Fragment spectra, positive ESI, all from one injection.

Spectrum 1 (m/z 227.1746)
**S [over 33%]** 86.095 [C5H12N+],227.175 [C12H23N2O2+ (precursor)]
**M [8 to 33%]** 182.153 [C11H20NO+ (loss of CH3NO)],199.178 [C11H23N2O+ (loss of CO)]
**W [up to 8%]** 87.099,98.096,114.090 [C6H12NO+],126.094,154.158 [C10H20N+ (loss of C2H3NO2)],171.114,183.155
Call: [M+H]+ of C12H22N2O2; a weak lead is Cyclo(L-leucyl-leucyl), CC(C)CC1NC(=O)C(CC(C)C)NC1=O or something close to it. Class: Carboxylic acids and derivatives. RT = 169 s.
Ranked candidates for C12H22N2O2 [M+H]+: Cyclo(L-leucyl-leucyl), CC(C)CC1NC(=O)C(CC(C)C)NC1=O: 0.51; Cyclo-(Leu-Ile), CCC(C)C1N=C(O)C(CC(C)C)N=C1O: 0.04; not listed: 0.45

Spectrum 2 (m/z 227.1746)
**S [over 33%]** 86.095 [C5H12N+],227.174 [C12H23N2O2+ (precursor)]
**M [8 to 33%]** 154.158 [C10H20N+ (loss of C2H3NO2)],182.154 [C11H20NO+ (loss of CH3NO)],199.179 [C11H23N2O+ (loss of CO)]
**W [up to 8%]** 87.098,98.095,114.091 [C6H12NO+],171.110,183.155,200.185
Call: [M+H]+ of C12H22N2O2; a weak lead is Cyclo(L-leucyl-leucyl), CC(C)CC1NC(=O)C(CC(C)C)NC1=O or something close to it. Class: Carboxylic acids and derivatives. RT = 170 s.
Ranked candidates for C12H22N2O2 [M+H]+: Cyclo(L-leucyl-leucyl), CC(C)CC1NC(=O)C(CC(C)C)NC1=O: 0.51; Cyclo-(Leu-Ile), CCC(C)C1N=C(O)C(CC(C)C)N=C1O: 0.04; not listed: 0.45

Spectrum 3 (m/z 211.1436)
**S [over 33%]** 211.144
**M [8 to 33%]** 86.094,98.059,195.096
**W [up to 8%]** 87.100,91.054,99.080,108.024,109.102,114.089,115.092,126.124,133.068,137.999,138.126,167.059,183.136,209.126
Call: Ion C11H19N2O2+, likely [M+H]+ of C11H18N2O2; structure open. RT = 182 s

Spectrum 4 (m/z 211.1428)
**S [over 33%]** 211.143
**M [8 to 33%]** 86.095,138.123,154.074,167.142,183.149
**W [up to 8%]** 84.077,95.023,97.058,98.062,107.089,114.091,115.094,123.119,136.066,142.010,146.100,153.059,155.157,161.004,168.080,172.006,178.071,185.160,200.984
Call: Best ion formula, uncertain: C11H19N2O2+. RT = 183 s

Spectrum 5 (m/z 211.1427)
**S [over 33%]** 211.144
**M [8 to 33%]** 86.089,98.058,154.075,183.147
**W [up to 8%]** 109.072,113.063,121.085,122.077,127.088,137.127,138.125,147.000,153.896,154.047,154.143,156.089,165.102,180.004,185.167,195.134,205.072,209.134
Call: Best ion formula, uncertain: C11H19N2O2+. This scan alone may not settle the call. RT = 185 s

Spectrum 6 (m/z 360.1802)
**S [over 33%]** 103.038 [C4H7O3+],270.144 [C14H22O5+•],282.151,300.161 [C18H22NO3+ (loss of C2H4O2)],342.170 [C20H24NO4+ (loss of H2O)],360.181 [C20H26NO5+ (precursor)]
**M [8 to 33%]** 129.073,141.070 [C11H9+],143.072,155.071 [C11H9N+•],156.080 [C11H10N+],168.075,169.086 [C9H13O3+],180.079,182.095 [C13H12N+],183.107,185.084 [C12H11NO+•],186.085,214.087 [C13H12NO2+],231.154,236.144 [C17H18N+],254.146,258.153,271.147,296.164 [C19H22NO2+ (loss of CH2O2 + H2O)],301.164,315.177,340.089
Call: Ion C20H26NO5+, likely [M+H]+ of C20H25NO5; structure open. RT = 190 s

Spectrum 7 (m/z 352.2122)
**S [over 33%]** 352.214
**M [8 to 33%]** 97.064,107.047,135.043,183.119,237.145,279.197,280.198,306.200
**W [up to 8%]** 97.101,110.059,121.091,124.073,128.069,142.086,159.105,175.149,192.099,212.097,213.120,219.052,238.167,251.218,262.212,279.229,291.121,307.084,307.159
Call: Best ion formula, uncertain: C19H30NO5+. RT = 194 s

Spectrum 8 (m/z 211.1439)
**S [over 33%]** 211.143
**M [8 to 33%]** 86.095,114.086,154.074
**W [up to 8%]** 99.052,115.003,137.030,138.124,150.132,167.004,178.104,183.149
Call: Ion formula C11H19N2O2+; adduct and structure open. RT = 194 s

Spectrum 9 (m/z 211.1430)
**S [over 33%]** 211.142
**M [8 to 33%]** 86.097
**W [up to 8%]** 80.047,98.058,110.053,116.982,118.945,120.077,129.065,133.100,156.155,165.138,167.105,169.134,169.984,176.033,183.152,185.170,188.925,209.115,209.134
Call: Ion formula C11H19N2O2+; adduct and structure open. This scan alone may not settle the call. RT = 195 s

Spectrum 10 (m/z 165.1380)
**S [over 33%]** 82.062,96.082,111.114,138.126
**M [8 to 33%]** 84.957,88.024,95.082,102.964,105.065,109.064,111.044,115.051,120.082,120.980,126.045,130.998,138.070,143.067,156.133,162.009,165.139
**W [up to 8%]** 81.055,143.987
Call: Best ion formula, uncertain: C10H17N2+. This scan alone may not settle the call. Much of the strong signal is not assigned to this ion. RT = 196 s

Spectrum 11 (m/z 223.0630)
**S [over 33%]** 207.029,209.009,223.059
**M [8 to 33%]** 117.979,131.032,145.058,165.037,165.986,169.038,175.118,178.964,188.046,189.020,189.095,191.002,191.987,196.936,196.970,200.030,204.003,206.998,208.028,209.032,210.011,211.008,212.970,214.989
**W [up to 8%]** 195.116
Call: Reads as siloxane background ion. This scan alone may not settle the call. RT = 200 s

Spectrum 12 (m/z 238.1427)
**S [over 33%]** 178.122 [C11H16NO+ (loss of C2H4O2)],238.143 [C13H20NO3+ (precursor)]
**M [8 to 33%]** 108.091,148.069,149.133 [C11H17+ (loss of C2H3NO3)],154.126,162.097,165.107,171.024,179.131 [C11H17NO+•],216.050,228.081
**W [up to 8%]** 105.070 [C8H9+],109.066,151.094,177.100,198.050,204.999,207.022,207.055,221.155
Call: Ion C13H20NO3+, likely [M+H]+ of C13H19NO3; structure open. This scan alone may not settle the call. RT = 202 s

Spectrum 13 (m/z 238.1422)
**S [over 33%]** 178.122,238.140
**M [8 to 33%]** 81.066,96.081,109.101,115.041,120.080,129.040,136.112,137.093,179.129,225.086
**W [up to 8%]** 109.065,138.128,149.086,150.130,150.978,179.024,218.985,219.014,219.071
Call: Ranked ion formulas (unconfirmed): C13H20NO3+ (55% of fragment height). By mass alone: 138.128 C9H16N+, 136.112 C9H14N+, 120.080 C8H10N+, 109.101 C8H13+, 96.081 C6H10N+. RT = 203 s

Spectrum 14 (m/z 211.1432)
**S [over 33%]** 211.143 [C11H19N2O2+ (precursor)]
**M [8 to 33%]** 86.095 [C5H12N+]
**W [up to 8%]** 98.059 [C5H8NO+],114.090 [C6H12NO+ (loss of C5H7NO)],122.083,127.081,137.094,138.126 [C9H16N+ (loss of C2H3NO2)],142.018,149.920,152.059,154.075,162.009,178.034,178.157,179.104,183.144,184.152,185.165,186.040,186.164,192.093,195.074,198.990,206.034
Call: Ion C11H19N2O2+, likely [M+H]+ of C11H18N2O2; structure open. Class: Carboxylic acids and derivatives. RT = 206 s.
Ranked candidates for C11H18N2O2 [M+H]+: Cyclo(proline-leucine), CC(C)CC1NC(=O)C2CCCN2C1=O: 0.26; CCCCC1NC(=O)C2CCCN2C1=O: 0.09; not listed: 0.65

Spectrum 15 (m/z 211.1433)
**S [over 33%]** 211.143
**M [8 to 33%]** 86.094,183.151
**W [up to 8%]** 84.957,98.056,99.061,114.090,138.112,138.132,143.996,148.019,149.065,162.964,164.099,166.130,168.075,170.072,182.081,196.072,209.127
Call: Best ion formula, uncertain: C11H19N2O2+. RT = 206 s

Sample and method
Species named by the depositors: Homo sapiens
MS platform: maXis
Material: culture supernatant
Setting: anaerobic
Extract: SPE, 100% methanol elution
Strain: Propionibacterium acnes HL045PA1
Method: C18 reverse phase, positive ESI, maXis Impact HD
Medium: reinforced clostridial medium
Title: HMP cultures full set
